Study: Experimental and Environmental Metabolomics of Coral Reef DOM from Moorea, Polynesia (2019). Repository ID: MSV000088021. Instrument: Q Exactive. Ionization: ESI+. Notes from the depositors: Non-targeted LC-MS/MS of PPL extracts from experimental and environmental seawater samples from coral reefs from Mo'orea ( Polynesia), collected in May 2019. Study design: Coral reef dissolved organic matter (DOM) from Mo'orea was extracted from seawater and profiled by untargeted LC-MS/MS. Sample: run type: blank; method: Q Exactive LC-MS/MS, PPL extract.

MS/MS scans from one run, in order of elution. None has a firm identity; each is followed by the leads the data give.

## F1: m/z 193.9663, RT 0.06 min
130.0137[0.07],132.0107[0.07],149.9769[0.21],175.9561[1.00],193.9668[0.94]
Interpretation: Probably not a sample metabolite as such: iron adduct ion, FeC7H6O3+.

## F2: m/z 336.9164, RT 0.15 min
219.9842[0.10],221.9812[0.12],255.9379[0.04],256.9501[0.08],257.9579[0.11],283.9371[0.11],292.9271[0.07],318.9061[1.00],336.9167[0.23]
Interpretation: Best ion formula, uncertain: C13H7Cl4O2+. What was isolated is the M+2 isotope of that ion.

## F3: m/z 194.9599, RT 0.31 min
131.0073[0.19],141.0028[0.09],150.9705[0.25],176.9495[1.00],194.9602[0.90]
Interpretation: Precursor loses H2O to 176.9495, CO2 to 150.9705. Ranked ion formulas (unconfirmed): C4H3O7S+, score 0.44.

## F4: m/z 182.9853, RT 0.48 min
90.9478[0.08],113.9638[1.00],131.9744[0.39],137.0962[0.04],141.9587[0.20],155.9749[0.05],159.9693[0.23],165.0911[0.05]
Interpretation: Probably not a sample metabolite as such: iron adduct ion, FeC5H7N2O2+. This scan alone may not settle the call.

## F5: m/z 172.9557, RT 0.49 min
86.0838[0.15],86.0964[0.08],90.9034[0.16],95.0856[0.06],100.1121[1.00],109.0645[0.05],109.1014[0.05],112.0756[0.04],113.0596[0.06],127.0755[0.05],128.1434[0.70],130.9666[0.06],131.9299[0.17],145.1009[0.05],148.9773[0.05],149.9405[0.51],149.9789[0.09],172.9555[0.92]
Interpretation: The ion is C7H3Cl2O+. Another ion of the same compound would help confirm this. Some main peaks are unassigned, so the spectrum may be mixed.

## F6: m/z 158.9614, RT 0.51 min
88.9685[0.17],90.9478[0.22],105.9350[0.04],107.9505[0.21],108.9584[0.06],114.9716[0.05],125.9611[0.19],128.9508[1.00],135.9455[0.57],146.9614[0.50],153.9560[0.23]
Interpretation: Reads as inorganic or metal-containing ion.

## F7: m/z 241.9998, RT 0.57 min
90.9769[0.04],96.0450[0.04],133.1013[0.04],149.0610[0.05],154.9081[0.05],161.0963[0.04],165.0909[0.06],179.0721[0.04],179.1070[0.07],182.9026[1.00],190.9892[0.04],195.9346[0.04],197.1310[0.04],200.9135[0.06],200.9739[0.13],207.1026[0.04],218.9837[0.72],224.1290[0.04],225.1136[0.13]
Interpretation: Reads as inorganic or metal-containing ion.

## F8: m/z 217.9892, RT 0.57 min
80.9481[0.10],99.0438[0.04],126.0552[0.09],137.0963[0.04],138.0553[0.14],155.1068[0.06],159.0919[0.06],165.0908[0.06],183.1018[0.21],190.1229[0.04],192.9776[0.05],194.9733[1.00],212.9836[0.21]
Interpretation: Reads as inorganic or metal-containing ion. This scan alone may not settle the call.

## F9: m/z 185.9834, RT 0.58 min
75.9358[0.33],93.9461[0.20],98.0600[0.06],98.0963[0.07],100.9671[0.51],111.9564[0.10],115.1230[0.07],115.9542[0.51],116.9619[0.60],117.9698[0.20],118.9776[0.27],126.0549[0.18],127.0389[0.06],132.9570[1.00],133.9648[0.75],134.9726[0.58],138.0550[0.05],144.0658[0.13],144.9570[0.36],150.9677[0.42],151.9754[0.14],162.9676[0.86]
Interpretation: Reads as inorganic or metal-containing ion.

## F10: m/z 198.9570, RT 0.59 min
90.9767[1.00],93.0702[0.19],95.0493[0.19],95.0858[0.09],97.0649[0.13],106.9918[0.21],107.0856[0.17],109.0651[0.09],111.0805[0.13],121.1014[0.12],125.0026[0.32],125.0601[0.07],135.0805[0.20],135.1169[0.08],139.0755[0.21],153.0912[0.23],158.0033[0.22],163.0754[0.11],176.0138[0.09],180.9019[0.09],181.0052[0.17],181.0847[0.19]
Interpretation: Reads as inorganic or metal-containing ion. This scan alone may not settle the call.

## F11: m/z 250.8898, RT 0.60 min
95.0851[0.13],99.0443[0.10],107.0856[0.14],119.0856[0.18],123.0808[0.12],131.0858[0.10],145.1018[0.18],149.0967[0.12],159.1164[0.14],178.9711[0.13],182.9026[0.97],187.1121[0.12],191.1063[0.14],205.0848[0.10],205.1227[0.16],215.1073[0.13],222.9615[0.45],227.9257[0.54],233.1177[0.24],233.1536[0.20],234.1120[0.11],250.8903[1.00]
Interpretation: No confident match or formula.

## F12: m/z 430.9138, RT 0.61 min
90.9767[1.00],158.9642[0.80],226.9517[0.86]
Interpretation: Probably not a sample metabolite as such: salt cluster ion, C6H6O12Na7+.

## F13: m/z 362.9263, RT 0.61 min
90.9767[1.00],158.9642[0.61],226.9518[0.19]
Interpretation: Reads as inorganic or metal-containing ion.

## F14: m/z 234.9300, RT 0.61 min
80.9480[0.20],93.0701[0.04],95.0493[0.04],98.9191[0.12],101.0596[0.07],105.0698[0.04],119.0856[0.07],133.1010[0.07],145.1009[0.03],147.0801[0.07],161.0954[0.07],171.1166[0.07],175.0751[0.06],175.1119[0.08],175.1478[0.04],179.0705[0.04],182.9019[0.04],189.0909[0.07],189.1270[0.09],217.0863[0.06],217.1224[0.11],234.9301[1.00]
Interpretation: No annotation.

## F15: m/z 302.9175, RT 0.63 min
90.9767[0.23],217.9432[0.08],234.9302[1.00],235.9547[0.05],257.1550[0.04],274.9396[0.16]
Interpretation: Reads as inorganic or metal-containing ion.
